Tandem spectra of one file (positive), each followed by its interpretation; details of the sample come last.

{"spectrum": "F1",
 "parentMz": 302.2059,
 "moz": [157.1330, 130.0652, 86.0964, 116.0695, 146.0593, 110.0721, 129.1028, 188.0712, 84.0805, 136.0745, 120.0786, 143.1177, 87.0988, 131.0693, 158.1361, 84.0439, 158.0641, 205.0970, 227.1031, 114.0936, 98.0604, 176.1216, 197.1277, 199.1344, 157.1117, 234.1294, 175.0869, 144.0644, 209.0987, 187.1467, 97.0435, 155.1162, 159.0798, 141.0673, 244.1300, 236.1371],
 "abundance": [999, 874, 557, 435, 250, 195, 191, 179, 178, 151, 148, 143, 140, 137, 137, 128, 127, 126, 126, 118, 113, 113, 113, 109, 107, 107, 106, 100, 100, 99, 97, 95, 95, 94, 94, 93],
 "ion": ["C8H17N2O+", "C9H8N+", "C5H12N+", "C5H10NO2+", "C9H8NO+", "C5H8N3+", "C6H13N2O+", "", "C5H10N+", "C8H10NO+", "", "C7H15N2O+", "", "", "", "C4H6NO+", "", "", "", "", "C5H8NO+", "", "C10H17N2O2+", "C11H19O3+", "", "", "", "C6H10NO3+", "", "", "", "C8H15N2O+", "C11H11O+", "C6H9N2O2+", "C10H18N3O4+ (C4H10 lost)", "C12H18N3O2+ (C2H10O2 lost)"]}
ID: Tentative composition C14H28N3O4+. A better scan would help confirm this. tR 126 s.

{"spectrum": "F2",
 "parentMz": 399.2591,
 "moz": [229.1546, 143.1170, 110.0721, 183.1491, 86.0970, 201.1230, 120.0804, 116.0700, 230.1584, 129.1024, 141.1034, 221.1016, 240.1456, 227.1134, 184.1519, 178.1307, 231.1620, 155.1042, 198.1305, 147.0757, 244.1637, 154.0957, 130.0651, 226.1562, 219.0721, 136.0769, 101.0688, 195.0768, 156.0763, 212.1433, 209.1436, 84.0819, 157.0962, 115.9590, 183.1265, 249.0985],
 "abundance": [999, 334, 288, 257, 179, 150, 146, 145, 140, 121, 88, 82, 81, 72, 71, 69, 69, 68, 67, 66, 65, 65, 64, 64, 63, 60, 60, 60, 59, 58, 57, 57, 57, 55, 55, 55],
 "ion": ["C11H21N2O3+", "C7H15N2O+", "C5H8N3+", "C10H19N2O+", "C5H12N+", "C9H17N2O3+", "C8H10N+", "C5H10NO2+", "", "C6H13N2O+", "C7H13N2O+", "", "", "C9H15N4O3+", "", "", "", "", "", "C5H11N2O3+", "C11H22N3O3+", "C7H12N3O+", "C9H8N+", "C11H20N3O2+", "C6H11N4O5+", "C8H10NO+", "", "C9H11N2O3+", "C6H10N3O2+", "C15H18N+", "", "C5H10N+", "C7H13N2O2+", "", "", ""]}
ID: Likely formula C19H34N4O5 ([M+H]+, ion C19H35N4O5+). Likely class: Polypeptides. A better scan would help confirm this. tR 202 s.
Chance of each structure for C19H34N4O5 [M+H]+: CCC(C)C(N)C(=O)N1CCCC1C(=O)NCC(=O)NC(C(=O)O)C(C)CC 11%; CCC(C)C(N)C(=O)N1CCCC1C(=O)NCC(=O)NC(CC(C)C)C(=O)O (in silico) 3%; CC(C)CC(N)C(=O)N1CCCC1C(=O)NCC(=O)NC(CC(C)C)C(=O)O (in silico) 3%; CCC(C)C(NC(=O)CNC(=O)C1CCCN1C(=O)C(N)CC(C)C)C(=O)O (in silico) 3%; something else 80%

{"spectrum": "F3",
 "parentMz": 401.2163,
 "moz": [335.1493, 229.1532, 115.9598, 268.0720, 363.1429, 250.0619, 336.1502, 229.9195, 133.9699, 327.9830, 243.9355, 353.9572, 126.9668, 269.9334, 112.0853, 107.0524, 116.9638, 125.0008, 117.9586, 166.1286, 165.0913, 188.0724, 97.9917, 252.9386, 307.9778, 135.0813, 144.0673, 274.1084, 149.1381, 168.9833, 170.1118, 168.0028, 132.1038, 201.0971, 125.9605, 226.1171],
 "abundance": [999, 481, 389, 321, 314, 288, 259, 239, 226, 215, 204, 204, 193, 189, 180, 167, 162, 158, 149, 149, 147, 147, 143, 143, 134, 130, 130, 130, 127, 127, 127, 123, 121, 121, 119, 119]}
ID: By mass alone: 149.1381 C5H17N4O+, 132.1038 C6H14NO2+. tR 356 s.

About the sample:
Source given for the study: environmental samples
Mass spectrometer: maXis
Preparation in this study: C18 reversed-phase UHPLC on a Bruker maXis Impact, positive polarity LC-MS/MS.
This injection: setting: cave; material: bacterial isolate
Data set: Cave Bacteria Metabolic Profiling
Tags: Cave Bacteria
